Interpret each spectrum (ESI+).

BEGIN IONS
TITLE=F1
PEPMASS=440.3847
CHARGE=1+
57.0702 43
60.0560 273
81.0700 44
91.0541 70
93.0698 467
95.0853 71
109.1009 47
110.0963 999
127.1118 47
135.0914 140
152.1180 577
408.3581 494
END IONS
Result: Neutral losses: CH4O to 408.3581. Candidate ion formulas, none certain: C25H50N3O3+, score 0.70. The first would be C25H49N3O3 as [M+H]+. Under C25H50N3O3+: fragments: 408.3581 C24H46N3O2+, 152.1180 C8H14N3+, 110.0963 C7H12N+, 93.0698 C7H9+. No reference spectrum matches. Retention 8.1 min.

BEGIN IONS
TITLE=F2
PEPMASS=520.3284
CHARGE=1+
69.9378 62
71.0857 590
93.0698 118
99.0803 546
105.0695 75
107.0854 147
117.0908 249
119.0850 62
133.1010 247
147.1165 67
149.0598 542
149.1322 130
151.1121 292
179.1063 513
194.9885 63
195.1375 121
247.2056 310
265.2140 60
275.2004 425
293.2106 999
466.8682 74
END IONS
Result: Fragments with one fitting formula: 151.1121 C10H15O+, 99.0803 C6H11O+, 71.0857 C5H11+. No formula scored well. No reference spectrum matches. Retention 7.6 min.

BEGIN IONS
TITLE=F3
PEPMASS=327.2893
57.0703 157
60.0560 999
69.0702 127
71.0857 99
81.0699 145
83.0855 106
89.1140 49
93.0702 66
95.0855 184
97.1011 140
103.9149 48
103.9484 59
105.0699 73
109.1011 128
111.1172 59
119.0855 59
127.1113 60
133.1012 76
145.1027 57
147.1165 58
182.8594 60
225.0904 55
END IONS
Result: Ion C20H39O3+, likely [M+H]+ of C20H38O3; structure open. This scan alone may not settle the call. Confidence 0.75. Retention 7.7 min.

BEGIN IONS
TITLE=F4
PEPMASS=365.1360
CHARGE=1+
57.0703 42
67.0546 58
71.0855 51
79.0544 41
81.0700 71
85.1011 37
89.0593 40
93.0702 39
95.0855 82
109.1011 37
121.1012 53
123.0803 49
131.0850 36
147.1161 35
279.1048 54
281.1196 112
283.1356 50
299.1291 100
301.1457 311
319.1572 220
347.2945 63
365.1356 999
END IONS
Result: Best ion formula, uncertain: C20H22NaO5+. Retention 7.6 min.

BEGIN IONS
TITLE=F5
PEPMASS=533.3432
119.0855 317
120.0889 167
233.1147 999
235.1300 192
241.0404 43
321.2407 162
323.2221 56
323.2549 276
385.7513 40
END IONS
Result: Best ion formula, uncertain: C26H49N2O9+. Another ion of the same compound would help confirm this. Retention 8.0 min.

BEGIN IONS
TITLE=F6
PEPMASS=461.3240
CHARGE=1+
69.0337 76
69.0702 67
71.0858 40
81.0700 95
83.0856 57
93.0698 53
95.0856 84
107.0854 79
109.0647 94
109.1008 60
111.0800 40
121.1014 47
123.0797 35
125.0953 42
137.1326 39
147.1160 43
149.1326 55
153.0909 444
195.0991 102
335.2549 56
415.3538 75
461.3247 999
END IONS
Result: Fragments with one fitting formula: 153.0909 C9H13O2+, 109.0647 C7H9O+, 81.0700 C6H9+. No formula scored well. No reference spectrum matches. Retention 7.8 min.

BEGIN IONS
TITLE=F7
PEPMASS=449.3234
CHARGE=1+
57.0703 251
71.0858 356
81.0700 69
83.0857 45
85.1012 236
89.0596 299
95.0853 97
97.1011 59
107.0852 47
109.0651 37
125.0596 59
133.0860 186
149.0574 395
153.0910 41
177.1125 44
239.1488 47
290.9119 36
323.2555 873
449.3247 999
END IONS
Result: Best ion formula, uncertain: C25H46NaO5+. This scan alone may not settle the call. Confidence 0.71. Retention 7.7 min.

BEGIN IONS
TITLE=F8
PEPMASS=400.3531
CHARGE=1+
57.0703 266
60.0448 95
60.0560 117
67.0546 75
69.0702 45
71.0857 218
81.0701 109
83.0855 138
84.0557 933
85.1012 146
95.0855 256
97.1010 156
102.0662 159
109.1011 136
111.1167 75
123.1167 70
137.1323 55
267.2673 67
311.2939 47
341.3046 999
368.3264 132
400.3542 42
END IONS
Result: Neutral losses: CH4O to 368.3264. Best ion formula, uncertain: C22H46N3O3+. Confidence 0.60. Retention 7.8 min.

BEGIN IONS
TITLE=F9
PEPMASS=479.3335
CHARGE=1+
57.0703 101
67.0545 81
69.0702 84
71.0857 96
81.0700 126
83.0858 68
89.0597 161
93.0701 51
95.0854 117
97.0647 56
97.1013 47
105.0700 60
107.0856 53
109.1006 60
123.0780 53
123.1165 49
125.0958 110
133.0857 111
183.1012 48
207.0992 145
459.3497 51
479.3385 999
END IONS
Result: Fragments with one fitting formula: 95.0854 C7H11+, 89.0597 C4H9O2+, 81.0700 C6H9+. Candidate ion formulas, none certain: C26H48NaO6+, score 0.08. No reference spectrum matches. Retention 7.8 min.

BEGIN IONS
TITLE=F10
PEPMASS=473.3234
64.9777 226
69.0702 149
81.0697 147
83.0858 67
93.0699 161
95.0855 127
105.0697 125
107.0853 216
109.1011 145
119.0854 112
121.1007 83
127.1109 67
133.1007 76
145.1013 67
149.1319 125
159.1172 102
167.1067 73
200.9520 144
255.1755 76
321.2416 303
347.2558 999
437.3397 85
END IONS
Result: Best ion formula, uncertain: C27H46NaO5+. The call may need more than this one scan. Confidence 0.63. Retention 8.2 min.

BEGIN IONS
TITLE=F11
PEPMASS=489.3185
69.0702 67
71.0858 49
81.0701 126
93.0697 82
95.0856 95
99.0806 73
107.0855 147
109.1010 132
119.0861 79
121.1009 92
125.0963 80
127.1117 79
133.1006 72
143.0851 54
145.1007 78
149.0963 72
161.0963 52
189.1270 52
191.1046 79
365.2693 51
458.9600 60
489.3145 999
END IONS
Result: Fragments with one fitting formula: 109.1010 C8H13+, 107.0855 C8H11+, 81.0701 C6H9+. Candidate ion formulas, none certain: C27H46NaO6+, score 0.19. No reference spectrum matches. Retention 7.7 min.

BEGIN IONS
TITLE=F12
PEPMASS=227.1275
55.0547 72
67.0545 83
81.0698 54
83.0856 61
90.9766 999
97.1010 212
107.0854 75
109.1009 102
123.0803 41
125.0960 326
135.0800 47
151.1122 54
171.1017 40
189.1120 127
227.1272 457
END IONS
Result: Composition C12H19O4+; not identified further. Retention 8.2 min.

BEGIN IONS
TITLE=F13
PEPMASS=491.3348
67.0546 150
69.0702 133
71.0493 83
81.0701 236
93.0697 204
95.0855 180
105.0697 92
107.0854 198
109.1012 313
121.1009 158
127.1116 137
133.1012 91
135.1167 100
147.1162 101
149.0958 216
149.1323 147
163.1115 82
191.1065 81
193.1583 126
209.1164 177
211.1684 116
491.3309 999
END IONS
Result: Fragments with one fitting formula: 149.0958 C10H13O+, 109.1012 C8H13+, 81.0701 C6H9+. Candidate ion formulas, none certain: C29H47O6+, score 0.36. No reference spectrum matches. Retention 7.5 min.

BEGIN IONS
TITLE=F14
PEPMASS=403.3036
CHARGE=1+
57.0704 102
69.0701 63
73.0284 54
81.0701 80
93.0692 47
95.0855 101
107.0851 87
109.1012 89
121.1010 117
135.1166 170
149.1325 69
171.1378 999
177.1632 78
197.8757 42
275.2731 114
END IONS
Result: Ion C22H43O6+, likely [M+H]+ of C22H42O6; structure open. Confidence 0.86. Retention 8.0 min.
Possible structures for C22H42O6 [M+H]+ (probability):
  Triethylene glycol bis(2-ethylhexanoate), CCCCC(CC)C(=O)OCCOCCOCCOC(=O)C(CC)CCCC 0.24
  Span 40, CCCCCCCCCCCCCCCC(=O)OCC(O)C1OCC(O)C1O 0.08
  CCCCC(CC)C(=O)OC(C)OCCOC(C)OC(=O)C(CC)CCCC 0.04
  other 0.64

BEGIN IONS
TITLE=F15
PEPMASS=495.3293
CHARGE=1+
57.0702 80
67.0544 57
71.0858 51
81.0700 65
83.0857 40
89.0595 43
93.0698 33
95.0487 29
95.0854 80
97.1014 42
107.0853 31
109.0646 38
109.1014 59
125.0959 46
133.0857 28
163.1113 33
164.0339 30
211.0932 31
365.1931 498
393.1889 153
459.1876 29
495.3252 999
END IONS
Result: Fragments with one fitting formula: 95.0854 C7H11+, 81.0700 C6H9+, 57.0702 C4H9+. No formula scored well. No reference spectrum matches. Retention 7.9 min.

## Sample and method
Source given for the study: environmental samples
Mass spectrometer: Q Exactive
This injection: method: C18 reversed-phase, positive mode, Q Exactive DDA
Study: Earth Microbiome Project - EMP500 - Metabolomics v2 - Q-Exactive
